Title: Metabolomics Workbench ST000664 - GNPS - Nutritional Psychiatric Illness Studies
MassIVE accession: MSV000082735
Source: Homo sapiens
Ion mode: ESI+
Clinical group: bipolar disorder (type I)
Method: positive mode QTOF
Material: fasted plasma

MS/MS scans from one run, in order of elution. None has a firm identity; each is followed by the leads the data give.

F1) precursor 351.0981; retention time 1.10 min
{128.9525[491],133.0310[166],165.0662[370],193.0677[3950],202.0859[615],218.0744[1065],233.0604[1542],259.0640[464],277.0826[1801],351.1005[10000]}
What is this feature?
Ion formula C19H20KO4+; adduct and structure open. Another ion of the same compound would help confirm this.

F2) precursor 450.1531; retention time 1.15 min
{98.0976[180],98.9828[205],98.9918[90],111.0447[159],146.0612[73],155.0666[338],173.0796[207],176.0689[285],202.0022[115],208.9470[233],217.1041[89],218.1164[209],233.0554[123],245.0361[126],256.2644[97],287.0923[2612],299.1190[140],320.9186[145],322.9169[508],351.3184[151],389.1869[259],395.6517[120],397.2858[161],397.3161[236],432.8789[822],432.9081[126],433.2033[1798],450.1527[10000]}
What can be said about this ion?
Fragments with one fitting formula: 111.0447 C6H7O2+, 98.0976 C6H12N+.

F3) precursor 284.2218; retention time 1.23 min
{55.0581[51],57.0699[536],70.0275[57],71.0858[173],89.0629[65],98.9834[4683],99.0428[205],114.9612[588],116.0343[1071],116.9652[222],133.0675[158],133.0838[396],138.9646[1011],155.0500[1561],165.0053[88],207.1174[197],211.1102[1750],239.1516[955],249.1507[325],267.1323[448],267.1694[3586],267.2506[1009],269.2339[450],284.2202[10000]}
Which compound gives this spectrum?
Fragments with one fitting formula: 116.0343 C4H6NO3+, 57.0699 C4H9+.

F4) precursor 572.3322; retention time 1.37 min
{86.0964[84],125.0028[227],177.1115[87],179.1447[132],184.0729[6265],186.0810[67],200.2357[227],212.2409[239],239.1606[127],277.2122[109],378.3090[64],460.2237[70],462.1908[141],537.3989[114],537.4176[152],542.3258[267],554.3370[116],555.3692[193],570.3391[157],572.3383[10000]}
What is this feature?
Ion formula probably C29H51NO8P+.
Annotated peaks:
m/z 572.3383 precursor
m/z 542.3258 C28H49NO7P+ loss of CH2O
m/z 184.0729 C5H15NO4P+

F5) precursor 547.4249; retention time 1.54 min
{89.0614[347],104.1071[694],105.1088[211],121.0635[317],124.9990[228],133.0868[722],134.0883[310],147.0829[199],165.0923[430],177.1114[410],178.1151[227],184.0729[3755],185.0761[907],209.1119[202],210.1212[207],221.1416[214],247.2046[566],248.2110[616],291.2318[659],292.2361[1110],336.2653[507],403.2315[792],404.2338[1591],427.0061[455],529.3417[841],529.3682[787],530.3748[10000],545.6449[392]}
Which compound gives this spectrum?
Fragments with one fitting formula: 133.0868 C6H13O3+, 104.1071 C5H14NO+.

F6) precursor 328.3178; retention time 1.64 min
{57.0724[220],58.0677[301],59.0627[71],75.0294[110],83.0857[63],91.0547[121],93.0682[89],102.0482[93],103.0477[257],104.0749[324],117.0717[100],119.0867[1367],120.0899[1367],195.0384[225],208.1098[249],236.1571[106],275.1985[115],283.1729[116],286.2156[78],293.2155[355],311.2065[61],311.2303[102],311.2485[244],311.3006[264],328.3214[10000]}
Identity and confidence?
Fragments with one fitting formula: 119.0867 C9H11+, 91.0547 C7H7+.

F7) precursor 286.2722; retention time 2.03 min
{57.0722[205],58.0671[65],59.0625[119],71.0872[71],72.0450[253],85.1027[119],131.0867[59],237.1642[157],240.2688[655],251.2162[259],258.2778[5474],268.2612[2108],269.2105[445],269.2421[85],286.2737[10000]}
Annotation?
Mass differences fit H2O to 268.2612, CO to 258.2778, CH2O2 to 240.2688.

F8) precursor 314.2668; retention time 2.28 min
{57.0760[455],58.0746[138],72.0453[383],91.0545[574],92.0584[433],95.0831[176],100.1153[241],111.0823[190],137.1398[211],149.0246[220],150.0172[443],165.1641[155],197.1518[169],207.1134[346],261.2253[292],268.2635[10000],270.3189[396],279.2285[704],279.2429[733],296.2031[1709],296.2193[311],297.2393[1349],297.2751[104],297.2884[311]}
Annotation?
Mass differences fit CH2O2 to 268.2635. Candidate ion formulas, none certain: C18H36NO3+ 0.65. If right, neutral C18H35NO3, [M+H]+. Assuming C18H36NO3+: peaks explained: 268.2635 C17H34NO+, 91.0545 C7H7+.
